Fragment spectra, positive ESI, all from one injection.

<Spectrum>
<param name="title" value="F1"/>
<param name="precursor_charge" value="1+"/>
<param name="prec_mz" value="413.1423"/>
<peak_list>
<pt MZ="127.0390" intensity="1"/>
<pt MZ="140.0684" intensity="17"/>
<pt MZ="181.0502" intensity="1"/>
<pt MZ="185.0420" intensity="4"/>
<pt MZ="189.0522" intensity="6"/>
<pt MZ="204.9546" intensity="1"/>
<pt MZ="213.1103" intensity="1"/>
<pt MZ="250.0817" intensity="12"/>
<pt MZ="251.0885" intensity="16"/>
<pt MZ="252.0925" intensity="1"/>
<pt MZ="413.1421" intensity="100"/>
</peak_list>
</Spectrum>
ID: Ion C17H26NaO10+, likely [M+Na]+ of C17H26O10; structure open. RT = 0.8 min.
Annotated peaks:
  413.1421 = C17H26NaO10+ (precursor)
  251.0885 = C11H16NaO5+
  250.0817 = C11H15NaO5+•
  213.1103 = C9H18NaO4+
  189.0522 = C9H10NaO3+
  185.0420 = C6H10NaO5+
  181.0502 = C9H9O4+
  127.0390 = C6H7O3+
Ranked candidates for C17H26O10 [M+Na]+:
  COc1cc(CC(O)CO)cc(OC)c1OC1OC(CO)C(O)C(O)C1O (0.48)
  other (0.52)

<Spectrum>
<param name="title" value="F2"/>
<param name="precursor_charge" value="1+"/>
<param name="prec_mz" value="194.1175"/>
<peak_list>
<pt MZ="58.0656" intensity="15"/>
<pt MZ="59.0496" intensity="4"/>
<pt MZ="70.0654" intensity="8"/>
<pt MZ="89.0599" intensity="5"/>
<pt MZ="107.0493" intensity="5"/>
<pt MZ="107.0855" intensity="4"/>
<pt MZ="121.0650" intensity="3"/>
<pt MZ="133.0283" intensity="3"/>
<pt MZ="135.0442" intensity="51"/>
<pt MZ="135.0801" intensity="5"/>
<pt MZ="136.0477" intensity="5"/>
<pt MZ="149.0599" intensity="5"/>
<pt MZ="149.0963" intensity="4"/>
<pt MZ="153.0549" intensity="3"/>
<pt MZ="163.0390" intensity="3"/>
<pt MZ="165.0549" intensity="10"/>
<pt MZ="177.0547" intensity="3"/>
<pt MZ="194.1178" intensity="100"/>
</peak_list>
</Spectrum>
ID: Ion C11H16NO2+, likely [M+H]+ of C11H15NO2; structure open. RT = 0.8 min.
Annotated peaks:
  194.1178 = C11H16NO2+ (precursor)
  149.0963 = C10H13O+
  149.0599 = C9H9O2+
  135.0801 = C9H11O+
  135.0442 = C8H7O2+
  121.0650 = C8H9O+
  107.0855 = C8H11+
  107.0493 = C7H7O+
  70.0654 = C4H8N+
  59.0496 = C3H7O+
  58.0656 = C3H8N+

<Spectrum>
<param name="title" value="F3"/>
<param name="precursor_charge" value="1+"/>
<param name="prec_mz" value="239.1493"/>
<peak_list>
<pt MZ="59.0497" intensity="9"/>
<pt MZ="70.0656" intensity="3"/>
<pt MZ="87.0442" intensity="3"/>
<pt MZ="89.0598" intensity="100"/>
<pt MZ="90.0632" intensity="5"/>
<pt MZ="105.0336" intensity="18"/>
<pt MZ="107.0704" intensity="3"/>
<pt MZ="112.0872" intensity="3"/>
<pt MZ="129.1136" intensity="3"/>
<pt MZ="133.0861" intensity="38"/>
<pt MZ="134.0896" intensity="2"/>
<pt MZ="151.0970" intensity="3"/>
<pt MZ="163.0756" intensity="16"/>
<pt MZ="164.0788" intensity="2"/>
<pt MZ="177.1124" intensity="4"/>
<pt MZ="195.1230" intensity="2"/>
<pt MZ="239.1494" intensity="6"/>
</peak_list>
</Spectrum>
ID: Likely pentaethylene glycol, OCCOCCOCCOCCOCCO or a close isomer (C10H22O6, [M+H]+). RT = 0.8 min.
Annotated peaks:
  239.1494 = C10H23O6+ (precursor)
  133.0861 = C6H13O3+
  105.0336 = C7H5O+
  89.0598 = C4H9O2+
  59.0497 = C3H7O+
Ranked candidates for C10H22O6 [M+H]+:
  pentaethylene glycol, OCCOCCOCCOCCOCCO (0.45)
  other (0.55)

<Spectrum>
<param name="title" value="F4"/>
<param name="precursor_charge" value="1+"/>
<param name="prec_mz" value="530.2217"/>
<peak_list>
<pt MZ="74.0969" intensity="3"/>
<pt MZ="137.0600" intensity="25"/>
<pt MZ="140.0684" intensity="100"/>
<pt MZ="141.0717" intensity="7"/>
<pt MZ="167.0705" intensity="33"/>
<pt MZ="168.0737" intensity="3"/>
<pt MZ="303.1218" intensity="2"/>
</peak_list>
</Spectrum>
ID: The ion is C24H36NO12+. A better scan would help confirm this. Some main peaks are unassigned, so the spectrum may be mixed. RT = 0.8 min

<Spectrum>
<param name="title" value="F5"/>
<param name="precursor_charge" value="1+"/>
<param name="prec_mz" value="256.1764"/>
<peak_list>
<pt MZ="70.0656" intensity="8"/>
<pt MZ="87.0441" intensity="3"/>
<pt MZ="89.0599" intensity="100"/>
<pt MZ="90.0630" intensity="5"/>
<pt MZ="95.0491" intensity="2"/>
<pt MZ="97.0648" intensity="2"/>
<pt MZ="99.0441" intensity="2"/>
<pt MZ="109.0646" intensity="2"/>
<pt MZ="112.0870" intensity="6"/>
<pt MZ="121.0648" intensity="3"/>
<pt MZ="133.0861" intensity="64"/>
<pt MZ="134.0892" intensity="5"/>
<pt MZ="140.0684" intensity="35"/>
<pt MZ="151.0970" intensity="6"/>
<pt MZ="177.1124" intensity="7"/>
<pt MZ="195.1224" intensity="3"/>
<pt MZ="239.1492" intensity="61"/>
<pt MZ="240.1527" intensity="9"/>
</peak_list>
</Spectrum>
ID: [M+NH4]+ of C10H22O6, probably pentaethylene glycol, OCCOCCOCCOCCOCCO. Class: Organooxygen compounds. RT = 0.8 min.
Annotated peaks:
  239.1492 = C10H23O6+
  177.1124 = C8H17O4+
  151.0970 = C6H15O4+
  133.0861 = C6H13O3+
  89.0599 = C4H9O2+
Ranked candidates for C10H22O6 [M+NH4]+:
  pentaethylene glycol, OCCOCCOCCOCCOCCO (0.81)
  other (0.19)

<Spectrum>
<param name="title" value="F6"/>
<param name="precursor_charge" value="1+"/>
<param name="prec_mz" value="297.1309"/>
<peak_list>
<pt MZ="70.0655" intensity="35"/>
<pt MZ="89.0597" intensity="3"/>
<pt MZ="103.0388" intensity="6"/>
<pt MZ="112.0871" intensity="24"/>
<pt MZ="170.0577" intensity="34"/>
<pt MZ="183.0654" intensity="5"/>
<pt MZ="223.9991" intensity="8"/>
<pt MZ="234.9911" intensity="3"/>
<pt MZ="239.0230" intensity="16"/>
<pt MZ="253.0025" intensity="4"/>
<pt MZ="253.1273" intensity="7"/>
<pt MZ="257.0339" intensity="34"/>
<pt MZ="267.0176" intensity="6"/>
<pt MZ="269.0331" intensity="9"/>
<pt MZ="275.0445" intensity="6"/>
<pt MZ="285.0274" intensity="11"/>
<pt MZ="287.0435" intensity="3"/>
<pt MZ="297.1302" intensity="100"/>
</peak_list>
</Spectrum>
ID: By mass alone: 103.0388 C4H7O3+, 89.0597 C4H9O2+, 70.0655 C4H8N+. No confident formula. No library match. RT = 0.9 min

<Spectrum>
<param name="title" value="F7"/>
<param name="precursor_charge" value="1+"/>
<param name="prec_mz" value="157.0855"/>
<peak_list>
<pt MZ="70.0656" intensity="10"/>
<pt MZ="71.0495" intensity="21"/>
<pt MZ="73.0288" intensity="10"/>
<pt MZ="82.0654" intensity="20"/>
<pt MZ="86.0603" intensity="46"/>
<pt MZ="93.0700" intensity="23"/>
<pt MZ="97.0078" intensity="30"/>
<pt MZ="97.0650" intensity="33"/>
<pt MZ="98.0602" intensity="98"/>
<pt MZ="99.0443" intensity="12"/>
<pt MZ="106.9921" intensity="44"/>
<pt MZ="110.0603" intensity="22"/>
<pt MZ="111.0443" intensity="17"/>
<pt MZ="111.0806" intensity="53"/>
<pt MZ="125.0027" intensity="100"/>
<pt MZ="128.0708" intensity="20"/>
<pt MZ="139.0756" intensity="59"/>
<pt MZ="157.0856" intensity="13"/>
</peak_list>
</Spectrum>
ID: Ion formula probably C8H13O3+. Some main peaks are unassigned, so the spectrum may be mixed. RT = 0.9 min

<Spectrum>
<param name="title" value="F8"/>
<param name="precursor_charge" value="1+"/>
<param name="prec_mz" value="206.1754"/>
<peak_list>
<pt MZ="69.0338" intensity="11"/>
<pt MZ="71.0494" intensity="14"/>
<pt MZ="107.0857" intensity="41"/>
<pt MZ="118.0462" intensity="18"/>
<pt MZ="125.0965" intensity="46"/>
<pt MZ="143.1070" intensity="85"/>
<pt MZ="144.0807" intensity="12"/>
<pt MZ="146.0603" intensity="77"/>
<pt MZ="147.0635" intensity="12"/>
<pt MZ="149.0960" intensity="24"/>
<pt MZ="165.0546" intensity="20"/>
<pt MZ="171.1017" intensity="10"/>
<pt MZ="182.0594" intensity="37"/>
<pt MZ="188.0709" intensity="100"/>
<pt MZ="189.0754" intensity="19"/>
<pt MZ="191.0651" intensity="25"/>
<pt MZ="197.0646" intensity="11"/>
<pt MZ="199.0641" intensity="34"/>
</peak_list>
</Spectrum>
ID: Ion C10H24NO3+, likely [M+NH4]+ of C10H20O3; structure open. Some main peaks are unassigned, so the spectrum may be mixed. RT = 0.9 min

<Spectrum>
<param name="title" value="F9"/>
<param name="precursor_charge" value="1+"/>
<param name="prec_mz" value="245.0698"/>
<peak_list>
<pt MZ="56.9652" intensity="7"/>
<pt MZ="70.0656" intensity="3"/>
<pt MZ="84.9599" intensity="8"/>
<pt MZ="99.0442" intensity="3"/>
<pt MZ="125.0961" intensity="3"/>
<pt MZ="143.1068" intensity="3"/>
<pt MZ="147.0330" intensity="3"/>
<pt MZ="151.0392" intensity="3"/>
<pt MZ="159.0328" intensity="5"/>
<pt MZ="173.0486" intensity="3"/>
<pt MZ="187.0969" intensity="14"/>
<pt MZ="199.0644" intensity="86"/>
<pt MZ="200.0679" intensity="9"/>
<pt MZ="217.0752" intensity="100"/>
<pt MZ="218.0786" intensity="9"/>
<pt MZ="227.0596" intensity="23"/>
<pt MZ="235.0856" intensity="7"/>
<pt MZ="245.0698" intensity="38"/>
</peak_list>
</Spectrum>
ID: Likely metal adduct ion. RT = 0.9 min

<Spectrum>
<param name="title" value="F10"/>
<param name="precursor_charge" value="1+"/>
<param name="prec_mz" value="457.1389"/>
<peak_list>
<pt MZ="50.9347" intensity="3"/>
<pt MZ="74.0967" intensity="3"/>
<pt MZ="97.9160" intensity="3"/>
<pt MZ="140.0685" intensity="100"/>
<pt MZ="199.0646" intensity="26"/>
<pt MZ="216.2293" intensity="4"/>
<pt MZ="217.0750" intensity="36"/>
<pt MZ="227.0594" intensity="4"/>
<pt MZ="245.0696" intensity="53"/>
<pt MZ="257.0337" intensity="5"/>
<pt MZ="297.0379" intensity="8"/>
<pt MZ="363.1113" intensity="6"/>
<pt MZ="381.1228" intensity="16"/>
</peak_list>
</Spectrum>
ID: Ranked ion formulas (unconfirmed): C18H25N4O8S+, score 0.08. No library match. RT = 0.9 min

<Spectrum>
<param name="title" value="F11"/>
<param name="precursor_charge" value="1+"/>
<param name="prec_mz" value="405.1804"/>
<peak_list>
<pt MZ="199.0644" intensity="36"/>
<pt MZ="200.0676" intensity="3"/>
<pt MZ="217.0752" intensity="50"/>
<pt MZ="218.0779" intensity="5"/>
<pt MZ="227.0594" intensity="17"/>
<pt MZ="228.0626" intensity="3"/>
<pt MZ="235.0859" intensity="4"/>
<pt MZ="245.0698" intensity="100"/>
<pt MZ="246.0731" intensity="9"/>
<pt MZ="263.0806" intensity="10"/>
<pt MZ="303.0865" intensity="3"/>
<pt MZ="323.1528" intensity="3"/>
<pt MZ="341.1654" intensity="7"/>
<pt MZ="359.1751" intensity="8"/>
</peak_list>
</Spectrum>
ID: Ranked ion formulas (unconfirmed): C16H29N4O6S+, score 0.12. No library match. RT = 0.9 min

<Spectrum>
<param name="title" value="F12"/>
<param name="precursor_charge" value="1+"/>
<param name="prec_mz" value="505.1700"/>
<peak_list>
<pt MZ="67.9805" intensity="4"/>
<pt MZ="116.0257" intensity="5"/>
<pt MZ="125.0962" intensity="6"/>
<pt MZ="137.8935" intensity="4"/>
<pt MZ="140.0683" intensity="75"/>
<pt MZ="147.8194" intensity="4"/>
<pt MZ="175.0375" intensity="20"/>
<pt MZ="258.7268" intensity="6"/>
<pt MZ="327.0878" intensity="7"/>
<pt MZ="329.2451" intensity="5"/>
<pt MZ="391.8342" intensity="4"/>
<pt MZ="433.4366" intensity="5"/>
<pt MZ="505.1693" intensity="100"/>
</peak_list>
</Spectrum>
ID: The ion is C23H30NaO11+. A better scan would help confirm this. RT = 0.9 min

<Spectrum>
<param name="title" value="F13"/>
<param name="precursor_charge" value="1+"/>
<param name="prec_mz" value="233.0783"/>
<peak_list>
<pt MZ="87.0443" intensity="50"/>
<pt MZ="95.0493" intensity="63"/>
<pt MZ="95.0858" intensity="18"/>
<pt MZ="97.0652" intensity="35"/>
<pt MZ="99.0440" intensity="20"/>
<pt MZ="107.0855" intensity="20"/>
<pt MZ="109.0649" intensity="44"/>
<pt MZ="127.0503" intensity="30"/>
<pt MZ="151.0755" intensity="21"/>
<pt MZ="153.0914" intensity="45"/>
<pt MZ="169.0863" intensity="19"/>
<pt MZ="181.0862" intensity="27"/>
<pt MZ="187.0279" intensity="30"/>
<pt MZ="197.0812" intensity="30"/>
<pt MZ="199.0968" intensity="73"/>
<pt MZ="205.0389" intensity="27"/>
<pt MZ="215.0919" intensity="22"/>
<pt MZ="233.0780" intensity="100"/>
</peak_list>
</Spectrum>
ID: By mass alone: 107.0855 C8H11+, 95.0858 C7H11+, 87.0443 C4H7O2+. No confident formula. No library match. RT = 0.9 min

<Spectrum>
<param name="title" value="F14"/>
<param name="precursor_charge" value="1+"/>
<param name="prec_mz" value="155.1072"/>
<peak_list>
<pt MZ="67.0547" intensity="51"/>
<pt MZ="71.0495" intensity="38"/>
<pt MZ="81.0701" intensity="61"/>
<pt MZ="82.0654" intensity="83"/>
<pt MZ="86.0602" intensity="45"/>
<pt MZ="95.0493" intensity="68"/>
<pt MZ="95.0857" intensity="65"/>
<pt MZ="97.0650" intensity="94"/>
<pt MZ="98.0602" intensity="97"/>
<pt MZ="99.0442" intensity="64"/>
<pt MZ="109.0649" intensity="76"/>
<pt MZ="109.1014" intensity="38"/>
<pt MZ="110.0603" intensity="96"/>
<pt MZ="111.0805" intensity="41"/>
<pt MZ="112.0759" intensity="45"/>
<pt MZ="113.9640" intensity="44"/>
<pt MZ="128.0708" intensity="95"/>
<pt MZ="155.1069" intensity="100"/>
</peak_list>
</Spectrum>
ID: Precursor loses CH2O2 to 109.1014, C2H6O to 109.0649, C4H8 to 99.0442, C2H4O2 to 95.0857. By mass alone: 109.1014 C8H13+, 95.0857 C7H11+, 86.0602 C4H8NO+, 82.0654 C5H8N+, 81.0701 C6H9+, 67.0547 C5H7+. No confident formula. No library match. RT = 0.9 min

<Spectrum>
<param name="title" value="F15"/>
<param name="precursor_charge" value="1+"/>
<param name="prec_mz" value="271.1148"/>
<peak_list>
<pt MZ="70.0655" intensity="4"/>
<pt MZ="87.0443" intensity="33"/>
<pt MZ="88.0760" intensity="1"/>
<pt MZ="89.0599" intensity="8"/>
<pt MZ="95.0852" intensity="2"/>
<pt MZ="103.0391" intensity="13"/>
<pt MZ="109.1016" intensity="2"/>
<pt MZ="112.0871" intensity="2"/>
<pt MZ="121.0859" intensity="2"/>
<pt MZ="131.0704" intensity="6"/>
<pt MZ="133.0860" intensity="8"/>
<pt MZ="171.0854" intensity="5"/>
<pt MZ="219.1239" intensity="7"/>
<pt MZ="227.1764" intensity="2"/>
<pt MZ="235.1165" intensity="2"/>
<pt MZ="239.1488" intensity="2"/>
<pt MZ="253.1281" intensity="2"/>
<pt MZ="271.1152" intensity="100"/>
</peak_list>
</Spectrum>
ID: Probably not a sample metabolite as such: magnesium adduct ion, MgC13H20O3Na+. RT = 0.9 min

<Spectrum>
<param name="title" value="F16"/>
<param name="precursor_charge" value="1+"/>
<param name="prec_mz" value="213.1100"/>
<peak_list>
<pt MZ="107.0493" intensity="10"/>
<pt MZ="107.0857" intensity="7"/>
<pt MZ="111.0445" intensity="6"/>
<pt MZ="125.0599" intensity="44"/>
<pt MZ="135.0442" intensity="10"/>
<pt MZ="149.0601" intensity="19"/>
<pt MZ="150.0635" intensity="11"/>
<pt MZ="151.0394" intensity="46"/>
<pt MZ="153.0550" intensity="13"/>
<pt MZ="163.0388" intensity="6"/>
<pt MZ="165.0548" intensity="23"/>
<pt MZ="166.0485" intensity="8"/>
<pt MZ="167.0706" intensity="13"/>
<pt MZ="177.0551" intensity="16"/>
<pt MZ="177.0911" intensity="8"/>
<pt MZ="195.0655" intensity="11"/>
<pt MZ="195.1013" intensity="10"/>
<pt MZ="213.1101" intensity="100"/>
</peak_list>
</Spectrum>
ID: Ion formula probably C9H18NaO4+. This spectrum alone may not be enough to confirm it. Some main peaks are unassigned, so the spectrum may be mixed. RT = 0.9 min

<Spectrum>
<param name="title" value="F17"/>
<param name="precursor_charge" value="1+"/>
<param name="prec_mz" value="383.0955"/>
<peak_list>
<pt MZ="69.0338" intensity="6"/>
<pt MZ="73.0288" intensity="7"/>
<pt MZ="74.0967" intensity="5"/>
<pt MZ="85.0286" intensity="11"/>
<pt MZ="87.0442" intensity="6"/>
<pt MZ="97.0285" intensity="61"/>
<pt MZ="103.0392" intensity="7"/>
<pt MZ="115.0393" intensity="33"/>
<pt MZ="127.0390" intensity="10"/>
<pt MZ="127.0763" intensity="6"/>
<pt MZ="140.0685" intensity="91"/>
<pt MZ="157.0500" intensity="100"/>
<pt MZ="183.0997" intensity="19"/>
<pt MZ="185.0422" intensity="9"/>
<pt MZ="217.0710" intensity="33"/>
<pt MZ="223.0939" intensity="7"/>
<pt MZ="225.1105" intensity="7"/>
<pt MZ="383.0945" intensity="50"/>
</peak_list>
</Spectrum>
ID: Ion C15H20NaO10+, likely [M+Na]+ of C15H20O10; structure open. RT = 0.9 min.
Annotated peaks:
  383.0945 = C15H20NaO10+ (precursor)
  223.0939 = C10H16NaO4+
  217.0710 = C9H13O6+
  185.0422 = C6H10NaO5+
  183.0997 = C8H16NaO3+
  157.0500 = C7H9O4+
  127.0763 = C7H11O2+
  127.0390 = C6H7O3+
  115.0393 = C5H7O3+
  103.0392 = C4H7O3+
  97.0285 = C5H5O2+
  87.0442 = C4H7O2+
  85.0286 = C4H5O2+
  73.0288 = C3H5O2+
  69.0338 = C4H5O+

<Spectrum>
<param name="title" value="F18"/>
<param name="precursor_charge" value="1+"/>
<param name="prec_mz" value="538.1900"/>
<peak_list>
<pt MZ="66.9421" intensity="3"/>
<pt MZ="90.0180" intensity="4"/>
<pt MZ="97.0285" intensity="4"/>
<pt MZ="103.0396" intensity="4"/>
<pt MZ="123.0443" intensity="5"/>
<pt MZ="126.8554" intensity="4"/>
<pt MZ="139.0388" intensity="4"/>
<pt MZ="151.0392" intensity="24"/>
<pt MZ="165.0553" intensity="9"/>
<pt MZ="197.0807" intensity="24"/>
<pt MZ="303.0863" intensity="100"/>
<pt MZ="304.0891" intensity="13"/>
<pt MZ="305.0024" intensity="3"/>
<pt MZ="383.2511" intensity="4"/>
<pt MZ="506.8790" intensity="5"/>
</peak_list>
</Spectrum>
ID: Ranked ion formulas (unconfirmed): C23H33NNaO12+, score 0.19; C25H32NO12+, score 0.13. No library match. RT = 1.0 min

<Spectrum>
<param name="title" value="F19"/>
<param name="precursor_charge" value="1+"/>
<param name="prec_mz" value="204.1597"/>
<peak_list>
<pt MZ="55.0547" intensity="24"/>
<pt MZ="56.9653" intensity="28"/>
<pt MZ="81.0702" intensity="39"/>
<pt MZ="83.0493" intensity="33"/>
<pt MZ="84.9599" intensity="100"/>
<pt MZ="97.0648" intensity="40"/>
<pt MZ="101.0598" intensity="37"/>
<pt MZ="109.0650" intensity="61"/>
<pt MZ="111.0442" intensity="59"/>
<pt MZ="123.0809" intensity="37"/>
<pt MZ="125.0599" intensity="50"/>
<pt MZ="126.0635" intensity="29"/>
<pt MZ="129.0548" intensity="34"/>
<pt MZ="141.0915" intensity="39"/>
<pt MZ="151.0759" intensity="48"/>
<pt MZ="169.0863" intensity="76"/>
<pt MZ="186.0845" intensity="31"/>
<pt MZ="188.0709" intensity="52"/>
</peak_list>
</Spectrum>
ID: Ion C10H22NO3+, likely [M+NH4]+ of C10H18O3; structure open. Some main peaks are unassigned, so the spectrum may be mixed. RT = 1.0 min

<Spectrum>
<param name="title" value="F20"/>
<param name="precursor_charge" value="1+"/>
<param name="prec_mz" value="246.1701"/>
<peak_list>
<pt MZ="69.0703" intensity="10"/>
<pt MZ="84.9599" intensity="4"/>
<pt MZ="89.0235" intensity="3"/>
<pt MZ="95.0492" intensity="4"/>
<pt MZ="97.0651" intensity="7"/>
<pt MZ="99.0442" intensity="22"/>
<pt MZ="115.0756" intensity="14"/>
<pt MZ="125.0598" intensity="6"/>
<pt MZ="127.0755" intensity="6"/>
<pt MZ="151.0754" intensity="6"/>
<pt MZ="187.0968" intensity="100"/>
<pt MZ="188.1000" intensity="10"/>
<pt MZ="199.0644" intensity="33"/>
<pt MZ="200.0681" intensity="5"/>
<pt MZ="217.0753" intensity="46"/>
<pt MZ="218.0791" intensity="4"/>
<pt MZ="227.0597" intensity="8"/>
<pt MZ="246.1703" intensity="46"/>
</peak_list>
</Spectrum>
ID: Ion C12H24NO4+, likely [M]+ of C12H24NO4; structure open. RT = 1.0 min.
Annotated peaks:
  246.1703 = C12H24NO4+ (precursor)
  187.0968 = C9H15O4+
  151.0754 = C9H11O2+
  127.0755 = C7H11O2+
  125.0598 = C7H9O2+
  115.0756 = C6H11O2+
  99.0442 = C5H7O2+
  97.0651 = C6H9O+
  95.0492 = C6H7O+
  69.0703 = C5H9+
Ranked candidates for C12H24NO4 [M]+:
  2-(6-carboxyhexanoyloxy)ethyl-trimethylazanium, C[N+](C)(C)CCOC(=O)CCCCCC(=O)O (in silico) (0.12)
  other (0.88)

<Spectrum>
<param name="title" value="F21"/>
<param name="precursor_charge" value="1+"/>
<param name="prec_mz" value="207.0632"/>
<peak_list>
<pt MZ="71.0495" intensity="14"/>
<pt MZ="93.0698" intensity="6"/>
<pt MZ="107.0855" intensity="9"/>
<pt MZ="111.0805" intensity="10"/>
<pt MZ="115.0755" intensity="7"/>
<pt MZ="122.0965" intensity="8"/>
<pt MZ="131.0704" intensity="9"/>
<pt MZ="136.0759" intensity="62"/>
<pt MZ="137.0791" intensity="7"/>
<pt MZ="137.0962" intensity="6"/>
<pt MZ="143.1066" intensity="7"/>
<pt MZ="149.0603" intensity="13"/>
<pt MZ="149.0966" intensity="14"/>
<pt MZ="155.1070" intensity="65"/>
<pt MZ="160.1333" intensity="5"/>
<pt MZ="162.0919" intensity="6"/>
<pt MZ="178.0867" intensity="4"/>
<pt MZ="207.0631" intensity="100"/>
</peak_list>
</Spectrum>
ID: Ion formula probably C9H12NaO4+. Some main peaks are unassigned, so the spectrum may be mixed. RT = 1.0 min

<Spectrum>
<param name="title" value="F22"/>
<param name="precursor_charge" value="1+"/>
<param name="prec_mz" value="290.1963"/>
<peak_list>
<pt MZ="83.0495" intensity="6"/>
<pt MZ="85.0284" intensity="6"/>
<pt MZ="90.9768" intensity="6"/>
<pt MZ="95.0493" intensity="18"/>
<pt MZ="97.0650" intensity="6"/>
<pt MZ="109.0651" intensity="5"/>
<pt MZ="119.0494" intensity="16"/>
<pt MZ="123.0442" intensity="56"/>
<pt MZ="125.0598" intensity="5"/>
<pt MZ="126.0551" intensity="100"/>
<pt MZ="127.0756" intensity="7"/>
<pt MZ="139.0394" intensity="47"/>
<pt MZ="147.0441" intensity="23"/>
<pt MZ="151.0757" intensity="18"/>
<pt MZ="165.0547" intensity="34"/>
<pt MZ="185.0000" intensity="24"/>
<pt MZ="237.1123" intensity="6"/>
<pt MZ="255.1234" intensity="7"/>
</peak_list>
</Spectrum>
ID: Ion formula probably C14H28NO5+. A better scan would help confirm this. RT = 1.0 min.
Annotated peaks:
  151.0757 = C9H11O2+
  147.0441 = C9H7O2+
  139.0394 = C7H7O3+
  127.0756 = C7H11O2+
  125.0598 = C7H9O2+
  123.0442 = C7H7O2+
  119.0494 = C8H7O+
  109.0651 = C7H9O+
  97.0650 = C6H9O+
  95.0493 = C6H7O+
  85.0284 = C4H5O2+
  83.0495 = C5H7O+

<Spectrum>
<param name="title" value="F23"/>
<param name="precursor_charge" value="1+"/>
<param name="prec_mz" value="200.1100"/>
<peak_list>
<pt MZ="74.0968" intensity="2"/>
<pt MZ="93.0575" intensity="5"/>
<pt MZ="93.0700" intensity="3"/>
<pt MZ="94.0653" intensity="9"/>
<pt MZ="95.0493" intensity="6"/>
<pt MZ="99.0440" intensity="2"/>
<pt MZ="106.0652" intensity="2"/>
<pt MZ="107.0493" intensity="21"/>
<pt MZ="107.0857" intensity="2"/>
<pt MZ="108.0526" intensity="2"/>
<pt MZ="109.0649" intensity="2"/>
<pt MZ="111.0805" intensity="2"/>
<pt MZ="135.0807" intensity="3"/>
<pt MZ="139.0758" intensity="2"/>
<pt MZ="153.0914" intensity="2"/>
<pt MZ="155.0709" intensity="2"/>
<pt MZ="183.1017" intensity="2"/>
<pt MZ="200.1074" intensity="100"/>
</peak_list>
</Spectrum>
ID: Ranked ion formulas (unconfirmed): C10H18NOS+, score 0.62. Assuming C10H18NOS+: fragment formulas: 135.0807 C9H11O+, 111.0805 C7H11O+, 109.0649 C7H9O+, 107.0857 C8H11+, 107.0493 C7H7O+, 106.0652 C7H8N+, 95.0493 C6H7O+, 94.0653 C6H8N+, 93.0700 C7H9+, 74.0968 C4H12N+. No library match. RT = 1.0 min

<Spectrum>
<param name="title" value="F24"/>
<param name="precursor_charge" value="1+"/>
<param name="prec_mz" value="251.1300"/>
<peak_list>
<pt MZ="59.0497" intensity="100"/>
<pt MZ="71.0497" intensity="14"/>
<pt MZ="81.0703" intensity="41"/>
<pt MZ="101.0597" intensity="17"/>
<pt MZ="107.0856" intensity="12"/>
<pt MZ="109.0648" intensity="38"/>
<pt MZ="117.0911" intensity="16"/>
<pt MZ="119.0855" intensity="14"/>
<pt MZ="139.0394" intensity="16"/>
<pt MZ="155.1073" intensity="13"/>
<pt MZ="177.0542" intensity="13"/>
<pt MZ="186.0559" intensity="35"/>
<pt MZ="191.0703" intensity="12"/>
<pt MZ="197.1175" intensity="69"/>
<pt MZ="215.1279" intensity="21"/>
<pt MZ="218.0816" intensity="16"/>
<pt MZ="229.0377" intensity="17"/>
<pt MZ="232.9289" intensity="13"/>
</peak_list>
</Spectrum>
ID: By mass alone: 155.1073 C9H15O2+, 119.0855 C9H11+, 107.0856 C8H11+, 81.0703 C6H9+, 71.0497 C4H7O+, 59.0497 C3H7O+. No confident formula. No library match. RT = 1.0 min

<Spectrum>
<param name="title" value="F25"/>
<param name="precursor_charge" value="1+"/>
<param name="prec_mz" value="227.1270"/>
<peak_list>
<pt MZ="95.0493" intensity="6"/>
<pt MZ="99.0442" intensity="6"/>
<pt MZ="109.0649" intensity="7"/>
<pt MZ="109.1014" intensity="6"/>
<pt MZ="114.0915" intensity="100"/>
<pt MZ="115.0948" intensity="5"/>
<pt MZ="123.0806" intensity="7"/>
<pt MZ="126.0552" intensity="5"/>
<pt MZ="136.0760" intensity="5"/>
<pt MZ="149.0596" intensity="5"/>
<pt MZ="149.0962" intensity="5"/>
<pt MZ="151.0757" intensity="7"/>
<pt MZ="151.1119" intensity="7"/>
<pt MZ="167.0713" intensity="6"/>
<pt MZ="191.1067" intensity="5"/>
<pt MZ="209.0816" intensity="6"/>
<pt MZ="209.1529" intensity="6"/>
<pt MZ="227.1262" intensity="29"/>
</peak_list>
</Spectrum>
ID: The ion is C12H19O4+. A better scan would help confirm this. Some main peaks are unassigned, so the spectrum may be mixed. RT = 1.0 min

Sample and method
Organism: Homo sapiens
Instrument: Q Exactive
Sample: time: day 2; material: oral cavity swab; method: C18 reverse phase, positive ESI, Q Exactive; extract: ethanol-water (9:1)
Keywords: SEED, untargeted metabolomics, fecal
MassIVE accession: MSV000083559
